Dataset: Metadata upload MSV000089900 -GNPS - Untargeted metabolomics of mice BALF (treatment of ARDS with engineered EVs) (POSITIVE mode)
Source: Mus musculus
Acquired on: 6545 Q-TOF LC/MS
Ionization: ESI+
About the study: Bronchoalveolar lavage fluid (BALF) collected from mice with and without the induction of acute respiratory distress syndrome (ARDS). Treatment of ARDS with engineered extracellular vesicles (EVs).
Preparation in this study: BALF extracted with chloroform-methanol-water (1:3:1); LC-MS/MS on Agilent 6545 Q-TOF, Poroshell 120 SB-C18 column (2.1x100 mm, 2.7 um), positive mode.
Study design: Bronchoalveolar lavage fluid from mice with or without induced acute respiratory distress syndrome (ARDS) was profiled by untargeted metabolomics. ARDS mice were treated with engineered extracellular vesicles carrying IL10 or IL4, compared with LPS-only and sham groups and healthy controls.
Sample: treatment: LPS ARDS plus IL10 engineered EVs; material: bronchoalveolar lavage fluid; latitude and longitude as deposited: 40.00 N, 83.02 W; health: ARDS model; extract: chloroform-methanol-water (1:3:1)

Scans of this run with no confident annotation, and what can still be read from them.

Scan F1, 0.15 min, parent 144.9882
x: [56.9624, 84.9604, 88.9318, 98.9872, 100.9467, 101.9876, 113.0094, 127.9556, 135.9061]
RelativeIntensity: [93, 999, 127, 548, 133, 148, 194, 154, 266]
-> Reads as inorganic or metal-containing ion. This scan alone may not settle the call.

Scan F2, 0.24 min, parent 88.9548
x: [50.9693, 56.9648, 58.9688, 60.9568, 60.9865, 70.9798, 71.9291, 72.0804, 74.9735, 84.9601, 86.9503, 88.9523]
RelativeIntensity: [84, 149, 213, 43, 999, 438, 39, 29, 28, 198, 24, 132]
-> Reads as inorganic or metal-containing ion.

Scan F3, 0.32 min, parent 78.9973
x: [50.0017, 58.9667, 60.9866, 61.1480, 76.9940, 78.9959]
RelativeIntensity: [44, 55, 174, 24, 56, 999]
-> Reads as inorganic or metal-containing ion. This scan alone may not settle the call.

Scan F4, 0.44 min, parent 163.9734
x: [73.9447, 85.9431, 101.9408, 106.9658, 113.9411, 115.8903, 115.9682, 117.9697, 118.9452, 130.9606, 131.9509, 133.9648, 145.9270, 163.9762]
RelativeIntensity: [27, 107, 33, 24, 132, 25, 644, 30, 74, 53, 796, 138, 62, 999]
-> Reads as inorganic or metal-containing ion.

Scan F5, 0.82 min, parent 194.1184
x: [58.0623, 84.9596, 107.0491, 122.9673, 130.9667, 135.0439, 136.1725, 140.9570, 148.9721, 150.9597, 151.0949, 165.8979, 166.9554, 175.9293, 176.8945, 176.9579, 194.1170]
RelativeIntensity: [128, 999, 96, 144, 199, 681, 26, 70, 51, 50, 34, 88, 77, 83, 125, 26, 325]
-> Tentative composition C11H16NO2+. The call may need more than this one scan. Some main peaks are unassigned, so the spectrum may be mixed.

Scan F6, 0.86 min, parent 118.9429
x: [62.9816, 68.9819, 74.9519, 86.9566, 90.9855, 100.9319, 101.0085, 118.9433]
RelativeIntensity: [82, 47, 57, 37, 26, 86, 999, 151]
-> Reads as inorganic or metal-containing ion.

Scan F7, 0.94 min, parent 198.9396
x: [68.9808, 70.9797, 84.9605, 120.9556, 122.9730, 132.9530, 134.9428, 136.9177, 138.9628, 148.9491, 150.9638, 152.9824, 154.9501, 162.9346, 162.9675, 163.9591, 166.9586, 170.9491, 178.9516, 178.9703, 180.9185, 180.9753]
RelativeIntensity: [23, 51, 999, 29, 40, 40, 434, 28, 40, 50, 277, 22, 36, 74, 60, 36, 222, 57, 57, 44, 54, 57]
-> Reads as inorganic or metal-containing ion.

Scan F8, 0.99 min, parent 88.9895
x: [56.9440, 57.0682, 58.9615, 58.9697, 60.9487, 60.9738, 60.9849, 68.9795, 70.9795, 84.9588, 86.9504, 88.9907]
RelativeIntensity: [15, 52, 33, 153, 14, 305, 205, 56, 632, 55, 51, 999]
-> Reads as inorganic or metal-containing ion.

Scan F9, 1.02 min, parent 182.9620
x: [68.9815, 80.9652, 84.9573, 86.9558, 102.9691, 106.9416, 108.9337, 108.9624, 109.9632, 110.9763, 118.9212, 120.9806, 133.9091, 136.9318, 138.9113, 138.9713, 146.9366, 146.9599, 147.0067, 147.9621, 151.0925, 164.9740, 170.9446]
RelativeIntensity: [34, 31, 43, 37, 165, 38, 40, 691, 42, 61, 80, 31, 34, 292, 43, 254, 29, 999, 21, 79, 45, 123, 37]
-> Reads as inorganic or metal-containing ion.

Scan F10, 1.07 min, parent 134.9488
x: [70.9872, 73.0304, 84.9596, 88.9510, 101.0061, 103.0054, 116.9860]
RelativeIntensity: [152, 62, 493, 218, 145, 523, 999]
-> Reads as inorganic or metal-containing ion.

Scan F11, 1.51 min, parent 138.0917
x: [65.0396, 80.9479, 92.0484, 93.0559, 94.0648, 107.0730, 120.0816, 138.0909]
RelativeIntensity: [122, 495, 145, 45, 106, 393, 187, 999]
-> Likely formula C8H11NO ([M+H]+, ion C8H12NO+).
Peak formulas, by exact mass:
- m/z 138.0909 C8H12NO+ (precursor)
- m/z 120.0816 C8H10N+
- m/z 107.0730 C7H9N+•
- m/z 94.0648 C6H8N+
- m/z 65.0396 C5H5+

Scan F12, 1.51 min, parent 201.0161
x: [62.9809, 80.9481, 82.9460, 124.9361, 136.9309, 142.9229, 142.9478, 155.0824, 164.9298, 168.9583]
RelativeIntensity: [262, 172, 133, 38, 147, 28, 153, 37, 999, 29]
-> The ion is C6H10KO5+. This ion alone may not settle the call. Some main peaks are unassigned, so the spectrum may be mixed.

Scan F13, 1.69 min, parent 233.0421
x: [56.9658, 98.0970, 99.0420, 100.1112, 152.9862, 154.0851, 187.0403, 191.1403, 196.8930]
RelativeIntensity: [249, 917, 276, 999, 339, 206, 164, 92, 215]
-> Unassigned.

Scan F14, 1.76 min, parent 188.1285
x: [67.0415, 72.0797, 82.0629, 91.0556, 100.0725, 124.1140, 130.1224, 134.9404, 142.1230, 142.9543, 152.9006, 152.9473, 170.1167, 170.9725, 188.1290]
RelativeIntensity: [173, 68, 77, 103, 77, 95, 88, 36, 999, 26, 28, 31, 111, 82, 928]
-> Tentative composition C9H18NO3+. The call may need more than this one scan.
Structure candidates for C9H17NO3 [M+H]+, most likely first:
- CC(=O)C(C)NC(C(=O)O)C(C)C (in silico): 0.10
- CCC(=O)CNC(C(=O)O)C(C)C (in silico): 0.03
- not listed: 0.87
Peak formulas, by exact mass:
- m/z 188.1290 C9H18NO3+ (precursor)
- m/z 170.1167 C9H16NO2+
- m/z 142.1230 C8H16NO+
- m/z 130.1224 C7H16NO+

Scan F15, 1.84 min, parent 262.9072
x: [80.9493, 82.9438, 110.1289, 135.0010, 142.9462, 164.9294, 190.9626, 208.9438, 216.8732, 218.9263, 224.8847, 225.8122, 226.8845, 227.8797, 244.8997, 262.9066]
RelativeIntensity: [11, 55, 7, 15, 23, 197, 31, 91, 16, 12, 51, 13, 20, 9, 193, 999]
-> Reads as inorganic or metal-containing ion.

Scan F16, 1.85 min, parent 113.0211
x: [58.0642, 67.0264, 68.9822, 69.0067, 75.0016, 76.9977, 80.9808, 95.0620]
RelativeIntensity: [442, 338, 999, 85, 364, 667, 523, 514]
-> Tentative composition C3H6NaO3+. This scan alone may not settle the call. Some main peaks are unassigned, so the spectrum may be mixed.

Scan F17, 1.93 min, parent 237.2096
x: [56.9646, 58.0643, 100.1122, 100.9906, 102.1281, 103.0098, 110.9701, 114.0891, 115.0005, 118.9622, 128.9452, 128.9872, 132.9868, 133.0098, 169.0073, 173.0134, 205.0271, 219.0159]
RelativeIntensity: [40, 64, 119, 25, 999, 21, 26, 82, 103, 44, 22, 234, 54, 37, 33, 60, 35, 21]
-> No confident match or formula.

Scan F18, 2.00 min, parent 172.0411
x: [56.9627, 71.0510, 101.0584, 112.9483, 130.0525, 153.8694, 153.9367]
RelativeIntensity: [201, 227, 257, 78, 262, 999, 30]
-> Tentative composition C5H11NNaO2S+. This ion alone may not settle the call. Some main peaks are unassigned, so the spectrum may be mixed.

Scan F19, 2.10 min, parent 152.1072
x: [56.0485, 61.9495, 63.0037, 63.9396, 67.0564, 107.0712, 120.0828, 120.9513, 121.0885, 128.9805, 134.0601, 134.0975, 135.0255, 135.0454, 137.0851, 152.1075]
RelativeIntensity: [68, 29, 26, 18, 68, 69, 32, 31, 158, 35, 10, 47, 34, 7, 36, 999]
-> Likely formula C9H13NO ([M+H]+, ion C9H14NO+).
